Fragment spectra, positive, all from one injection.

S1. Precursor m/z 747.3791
[136.076: I = 0.178; 227.140: I = 0.118; 273.176: I = 0.121; 299.044: I = 0.118; 328.968: I = 0.134; 343.180: I = 0.169; 355.262: I = 0.796 C24H35O2+; 356.257: I = 0.169; 373.276: I = 1.000 C24H37O3+; 374.269: I = 0.159; 391.284: I = 0.223 C24H39O4+; 421.101: I = 0.127 C16H21O13+; 617.326: I = 0.185; 652.254: I = 0.137]
Annotation: Ion C36H59O16+, likely [M+H]+ of C36H58O16; structure open. This scan alone may not settle the call. Estimated probability 0.71. tR 233 s.

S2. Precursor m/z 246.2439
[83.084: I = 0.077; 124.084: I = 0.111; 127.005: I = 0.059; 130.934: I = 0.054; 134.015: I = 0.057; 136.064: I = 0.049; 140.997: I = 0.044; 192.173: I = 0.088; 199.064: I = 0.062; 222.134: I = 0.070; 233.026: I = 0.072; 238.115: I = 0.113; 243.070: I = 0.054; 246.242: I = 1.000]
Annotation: Tentative composition C14H32NO2+. This scan alone may not settle the call. tR 235 s.

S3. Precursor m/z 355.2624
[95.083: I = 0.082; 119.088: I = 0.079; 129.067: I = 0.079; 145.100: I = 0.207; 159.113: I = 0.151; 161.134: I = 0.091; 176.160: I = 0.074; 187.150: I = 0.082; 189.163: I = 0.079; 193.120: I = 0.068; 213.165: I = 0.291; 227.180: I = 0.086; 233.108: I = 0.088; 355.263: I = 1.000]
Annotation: Ion formula C24H35O2+; adduct and structure open. Possibly formed in the source. tR 235 s.

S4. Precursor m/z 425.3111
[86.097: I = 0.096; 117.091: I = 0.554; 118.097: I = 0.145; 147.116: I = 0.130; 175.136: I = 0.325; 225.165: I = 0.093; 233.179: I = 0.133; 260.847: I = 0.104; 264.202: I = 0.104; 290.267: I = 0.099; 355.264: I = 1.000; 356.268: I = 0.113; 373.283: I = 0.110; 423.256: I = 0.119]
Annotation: Ion formula C21H45O8+; adduct and structure open. This scan alone may not settle the call. Much of the strong signal is not assigned to this ion. tR 235 s.

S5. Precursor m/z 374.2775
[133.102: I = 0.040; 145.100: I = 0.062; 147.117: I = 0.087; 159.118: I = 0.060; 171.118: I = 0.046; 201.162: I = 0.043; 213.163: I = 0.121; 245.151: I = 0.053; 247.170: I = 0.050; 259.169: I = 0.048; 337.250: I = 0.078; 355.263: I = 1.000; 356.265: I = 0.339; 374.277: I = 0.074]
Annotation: By mass alone: 159.118 C12H15+, 147.117 C11H15+. tR 236 s.

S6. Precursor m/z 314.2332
[85.027: I = 0.159; 105.030: I = 0.046; 124.074: I = 0.070; 134.112: I = 0.055; 138.936: I = 0.084; 149.060: I = 1.000 C9H9O2+; 150.063: I = 0.084; 153.127: I = 0.084 C10H17O+; 172.147: I = 0.062; 255.125: I = 0.050; 256.172: I = 0.055; 268.099: I = 0.050; 287.144: I = 0.067; 314.233: I = 0.412 C17H32NO4+ (precursor)]
Annotation: Ion formula C17H32NO4+; adduct and structure open. This scan alone may not settle the call. Estimated probability 0.93. tR 239 s.

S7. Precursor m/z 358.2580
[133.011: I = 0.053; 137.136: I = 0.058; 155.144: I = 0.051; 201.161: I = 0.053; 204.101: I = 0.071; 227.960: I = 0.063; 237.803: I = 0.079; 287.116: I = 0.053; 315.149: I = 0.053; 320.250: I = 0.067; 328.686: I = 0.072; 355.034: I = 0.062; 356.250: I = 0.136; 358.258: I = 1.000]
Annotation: Tentative composition C19H36NO5+. This scan alone may not settle the call. tR 242 s.

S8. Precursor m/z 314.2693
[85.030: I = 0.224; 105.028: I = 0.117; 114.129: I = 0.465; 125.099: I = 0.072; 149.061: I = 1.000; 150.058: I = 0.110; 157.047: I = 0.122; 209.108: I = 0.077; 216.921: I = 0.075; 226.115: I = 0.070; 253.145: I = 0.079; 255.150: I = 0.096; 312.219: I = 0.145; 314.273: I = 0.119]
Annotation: Ion C18H36NO3+, likely [M+H]+ of C18H35NO3; structure open. tR 246 s.

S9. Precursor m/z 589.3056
[164.070: I = 0.134 C9H10NO2+; 180.101: I = 0.125; 331.163: I = 0.088; 343.167: I = 1.000; 344.171: I = 0.460; 346.194: I = 0.247 C22H24N3O+; 421.234: I = 0.088 C22H33N2O6+; 462.176: I = 0.092; 464.213: I = 0.260; 465.235: I = 0.138; 466.233: I = 0.113 C26H32N3O5+; 467.240: I = 0.128 C28H35O6+; 587.287: I = 0.326; 589.298: I = 0.563 C33H41N4O6+ (precursor)]
Annotation: Ion C33H41N4O6+, likely [M+H]+ of C33H40N4O6; structure open. Estimated probability 0.70. tR 247 s.
Ranked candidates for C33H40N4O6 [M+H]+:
- 0.43 C=CC1=C(C)C(CC2=NC(=Cc3[nH]c(CC4NC(=O)C(C)=C4CC)c(C)c3CCC(=O)O)C(CCC(=O)O)=C2C)NC1=O
- 0.04 C=CC1=C(C)C(=O)NC1CC1=NC(=Cc2[nH]c(CC3NC(=O)C(CC)=C3C)c(C)c2CCC(=O)O)C(CCC(=O)O)=C1C
- 0.53 not listed

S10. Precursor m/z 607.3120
[148.075: I = 0.329 C9H10NO+; 149.081: I = 0.062; 166.087: I = 1.000 C9H12NO2+; 273.159: I = 0.140 C16H21N2O2+; 289.159: I = 0.128 C21H21O+; 291.171: I = 0.678 C16H23N2O3+; 292.175: I = 0.113; 298.133: I = 0.057 C20H16N3+; 301.155: I = 0.058 C17H21N2O3+; 303.169: I = 0.059; 357.150: I = 0.067 C24H21O3+; 436.217: I = 0.058; 605.298: I = 0.155; 607.311: I = 0.726 C33H43N4O7+ (precursor)]
Annotation: Tentative composition C33H43N4O7+. Class: Tetrapyrroles and derivatives. Estimated probability 0.88. tR 248 s.

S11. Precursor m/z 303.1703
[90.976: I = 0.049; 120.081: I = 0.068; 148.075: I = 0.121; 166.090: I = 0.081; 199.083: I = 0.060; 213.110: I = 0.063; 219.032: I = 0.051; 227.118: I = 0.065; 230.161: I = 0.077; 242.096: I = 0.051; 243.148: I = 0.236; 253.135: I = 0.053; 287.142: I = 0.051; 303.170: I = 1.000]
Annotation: Tentative composition C17H23N2O3+. tR 250 s.

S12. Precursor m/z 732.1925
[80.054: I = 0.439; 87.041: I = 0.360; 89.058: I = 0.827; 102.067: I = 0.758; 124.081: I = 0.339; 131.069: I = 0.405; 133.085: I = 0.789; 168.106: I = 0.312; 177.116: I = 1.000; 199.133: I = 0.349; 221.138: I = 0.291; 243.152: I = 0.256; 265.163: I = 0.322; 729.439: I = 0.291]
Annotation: Tentative composition C37H34NO15+. tR 251 s.

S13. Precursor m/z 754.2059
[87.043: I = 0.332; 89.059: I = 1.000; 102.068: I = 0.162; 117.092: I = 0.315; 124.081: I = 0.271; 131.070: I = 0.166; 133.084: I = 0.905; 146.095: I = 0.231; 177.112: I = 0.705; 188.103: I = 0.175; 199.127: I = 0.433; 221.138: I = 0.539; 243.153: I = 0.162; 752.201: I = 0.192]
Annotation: By mass alone: 117.092 C6H13O2+, 89.059 C4H9O2+, 87.043 C4H7O2+. tR 252 s.

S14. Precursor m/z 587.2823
[80.053: I = 0.396; 89.059: I = 0.891; 102.067: I = 0.347 C3H8N3O+; 124.081: I = 0.627; 133.084: I = 1.000; 168.104: I = 0.223; 177.115: I = 0.601; 221.132: I = 0.274 C17H17+; 343.170: I = 0.848 C24H23O2+; 462.203: I = 0.310; 464.216: I = 0.473 C26H30N3O5+; 465.226: I = 0.268; 585.276: I = 0.363; 587.284: I = 0.631 C33H39N4O6+ (precursor)]
Annotation: Ion C33H39N4O6+, likely [M+H]+ of C33H38N4O6; structure open. This scan alone may not settle the call. Estimated probability 0.77. tR 252 s.
Ranked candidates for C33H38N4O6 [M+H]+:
- 0.33 C=CC1=C(C)C(Cc2[nH]c(C=c3[nH]c(=CC4=NC(=O)C(C)C4=CC)c(C)c3CCC(=O)O)c(CCC(=O)O)c2C)NC1=O
- 0.67 not listed

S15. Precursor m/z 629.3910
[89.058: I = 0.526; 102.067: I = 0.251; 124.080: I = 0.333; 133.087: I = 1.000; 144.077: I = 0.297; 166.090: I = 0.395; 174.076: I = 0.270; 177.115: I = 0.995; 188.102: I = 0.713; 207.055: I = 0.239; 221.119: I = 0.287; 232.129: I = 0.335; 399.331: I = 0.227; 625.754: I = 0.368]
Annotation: Ion formula C33H57O11+; adduct and structure open. This scan alone may not settle the call. Much of the strong signal is not assigned to this ion. tR 252 s.

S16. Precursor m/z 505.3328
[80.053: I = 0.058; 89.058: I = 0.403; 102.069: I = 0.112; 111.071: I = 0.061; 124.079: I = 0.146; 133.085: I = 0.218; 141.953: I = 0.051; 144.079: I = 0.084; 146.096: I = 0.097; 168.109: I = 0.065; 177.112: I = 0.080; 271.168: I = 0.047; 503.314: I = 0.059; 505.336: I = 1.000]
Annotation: Tentative composition C29H46NO6+. The selected precursor is its M+1 isotope peak. Estimated probability 0.58. tR 253 s.

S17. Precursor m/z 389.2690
[107.084: I = 0.087; 169.100: I = 0.072; 243.143: I = 0.084; 245.152: I = 0.089; 253.163: I = 0.092; 271.174: I = 0.095; 317.225: I = 0.135 C24H29+; 335.235: I = 0.313 C24H31O+; 336.243: I = 0.093; 353.246: I = 1.000 C24H33O2+; 354.252: I = 0.120; 371.257: I = 0.427 C24H35O3+; 372.262: I = 0.178; 389.272: I = 0.570 C24H37O4+ (precursor)]
Annotation: Tentatively 7-Ketodeoxycholic acid, CC(CCC(=O)O)C1CCC2C3C(=O)CC4CC(O)CCC4(C)C3CC(O)C12C (C24H38O5, [M+H-H2O]+). Estimated probability 0.69. tR 254 s.
Ranked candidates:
- 0.69 7-Ketodeoxycholic acid, CC(CCC(=O)O)C1CCC2C3C(=O)CC4CC(O)CCC4(C)C3CC(O)C12C as [M+H-H2O]+
- 0.04 CC(CCC(=O)O)C1CCC2C3=CCC4CC(O)CCC4(C)C3=CC(O)C21C as [M+H]+
- 0.27 not listed

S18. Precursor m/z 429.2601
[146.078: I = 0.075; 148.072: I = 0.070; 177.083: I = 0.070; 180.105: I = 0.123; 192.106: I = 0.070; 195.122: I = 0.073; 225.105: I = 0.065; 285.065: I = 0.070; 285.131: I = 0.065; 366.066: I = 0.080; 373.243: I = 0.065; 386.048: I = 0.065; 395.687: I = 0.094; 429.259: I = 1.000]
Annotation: Tentative composition C24H38NaO5+. This scan alone may not settle the call. tR 256 s.

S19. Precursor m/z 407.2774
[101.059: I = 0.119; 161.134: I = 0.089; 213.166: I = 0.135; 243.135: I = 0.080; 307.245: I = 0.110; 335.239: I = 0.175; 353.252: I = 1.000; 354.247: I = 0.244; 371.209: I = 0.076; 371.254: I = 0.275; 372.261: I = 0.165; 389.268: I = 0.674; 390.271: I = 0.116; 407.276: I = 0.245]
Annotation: Ion formula C24H39O5+; adduct and structure open. This scan alone may not settle the call. tR 256 s.

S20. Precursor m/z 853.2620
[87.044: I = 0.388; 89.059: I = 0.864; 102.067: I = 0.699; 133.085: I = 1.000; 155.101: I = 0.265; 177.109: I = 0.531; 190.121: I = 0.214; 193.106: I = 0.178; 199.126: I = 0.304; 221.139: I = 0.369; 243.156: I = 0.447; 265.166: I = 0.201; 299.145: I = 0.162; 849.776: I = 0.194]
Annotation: By mass alone: 89.059 C4H9O2+, 87.044 C4H7O2+. tR 257 s.

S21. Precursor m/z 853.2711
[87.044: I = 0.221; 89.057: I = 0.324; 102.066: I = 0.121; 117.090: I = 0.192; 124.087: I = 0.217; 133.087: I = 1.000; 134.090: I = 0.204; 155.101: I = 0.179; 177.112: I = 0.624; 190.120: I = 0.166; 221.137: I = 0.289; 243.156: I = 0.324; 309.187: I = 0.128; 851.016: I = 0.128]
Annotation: By mass alone: 102.066 C3H8N3O+, 87.044 C4H7O2+. tR 257 s.

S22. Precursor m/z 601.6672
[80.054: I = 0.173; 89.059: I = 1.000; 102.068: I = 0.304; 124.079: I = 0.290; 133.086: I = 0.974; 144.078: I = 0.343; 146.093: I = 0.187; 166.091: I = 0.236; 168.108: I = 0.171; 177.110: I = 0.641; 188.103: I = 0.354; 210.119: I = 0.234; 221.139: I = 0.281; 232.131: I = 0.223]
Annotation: By mass alone: 89.059 C4H9O2+. tR 258 s.

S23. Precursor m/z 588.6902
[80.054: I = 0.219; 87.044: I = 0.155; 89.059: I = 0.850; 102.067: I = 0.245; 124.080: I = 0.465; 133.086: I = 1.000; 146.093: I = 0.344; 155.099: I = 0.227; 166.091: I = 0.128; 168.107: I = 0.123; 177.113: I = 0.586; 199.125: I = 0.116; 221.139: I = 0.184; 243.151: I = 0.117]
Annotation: By mass alone: 89.059 C4H9O2+, 87.044 C4H7O2+. tR 258 s.

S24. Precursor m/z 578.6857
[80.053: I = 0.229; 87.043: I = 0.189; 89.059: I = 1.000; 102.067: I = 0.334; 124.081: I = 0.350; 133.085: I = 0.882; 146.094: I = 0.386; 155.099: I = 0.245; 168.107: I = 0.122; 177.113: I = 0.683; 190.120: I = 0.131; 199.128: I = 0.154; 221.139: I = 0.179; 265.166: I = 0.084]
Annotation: By mass alone: 89.059 C4H9O2+, 87.043 C4H7O2+. tR 258 s.

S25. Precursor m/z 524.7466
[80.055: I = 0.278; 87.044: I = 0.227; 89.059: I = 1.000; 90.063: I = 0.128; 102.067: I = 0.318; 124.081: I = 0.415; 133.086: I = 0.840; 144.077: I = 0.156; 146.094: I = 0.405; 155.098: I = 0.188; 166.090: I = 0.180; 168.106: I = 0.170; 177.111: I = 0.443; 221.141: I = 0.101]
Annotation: By mass alone: 89.059 C4H9O2+, 87.044 C4H7O2+. tR 259 s.

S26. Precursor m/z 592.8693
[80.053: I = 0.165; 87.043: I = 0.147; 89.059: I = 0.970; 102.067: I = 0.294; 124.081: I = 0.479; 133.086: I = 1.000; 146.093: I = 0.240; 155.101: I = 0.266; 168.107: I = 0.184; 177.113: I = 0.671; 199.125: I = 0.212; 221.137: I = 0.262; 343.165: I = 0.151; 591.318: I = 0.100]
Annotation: By mass alone: 89.059 C4H9O2+. tR 259 s.

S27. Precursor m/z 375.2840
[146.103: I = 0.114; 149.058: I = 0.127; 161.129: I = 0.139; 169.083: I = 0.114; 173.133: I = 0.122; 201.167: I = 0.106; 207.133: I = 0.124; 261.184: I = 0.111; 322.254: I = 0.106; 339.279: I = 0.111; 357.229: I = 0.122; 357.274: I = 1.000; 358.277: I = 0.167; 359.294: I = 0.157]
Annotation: Mass differences fit H2O to 357.274. By mass alone: 173.133 C13H17+. Tentative formulas, best first: C19H39N2O5+, score 0.40. tR 263 s.

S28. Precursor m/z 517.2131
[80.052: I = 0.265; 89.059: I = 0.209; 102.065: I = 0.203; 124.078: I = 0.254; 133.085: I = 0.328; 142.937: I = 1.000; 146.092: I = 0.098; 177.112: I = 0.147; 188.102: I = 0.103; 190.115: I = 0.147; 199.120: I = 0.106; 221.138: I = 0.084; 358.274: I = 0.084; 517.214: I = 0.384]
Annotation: By mass alone: 89.059 C4H9O2+. tR 264 s.

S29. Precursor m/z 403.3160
[135.113: I = 0.094 C5H15N2O2+; 145.097: I = 0.087 C6H13N2O2+; 159.118: I = 0.111 C12H15+; 161.132: I = 0.102 C12H17+; 185.132: I = 0.091 C14H17+; 187.147: I = 0.076 C14H19+; 213.158: I = 0.086; 253.192: I = 0.106; 255.212: I = 0.089 C19H27+; 349.283: I = 0.182 C21H37N2O2+; 367.297: I = 0.227 C21H39N2O3+; 385.304: I = 1.000 C21H41N2O4+; 386.310: I = 0.267; 403.321: I = 0.465 C21H43N2O5+ (precursor)]
Annotation: Tentative composition C21H43N2O5+. This scan alone may not settle the call. Estimated probability 0.72. tR 266 s.

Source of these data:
Organism: Homo sapiens
Mass spectrometer: impact
Preparation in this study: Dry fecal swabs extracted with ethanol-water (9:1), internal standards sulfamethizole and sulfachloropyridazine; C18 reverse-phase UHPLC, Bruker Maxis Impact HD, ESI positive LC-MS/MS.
Extract: ethanol-water (9:1)
Clinical group: healthy
Method: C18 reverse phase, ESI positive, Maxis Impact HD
Material: feces
Time: day 6
Data set: Malawi Legume Study
Tags: Stool, metabolomics
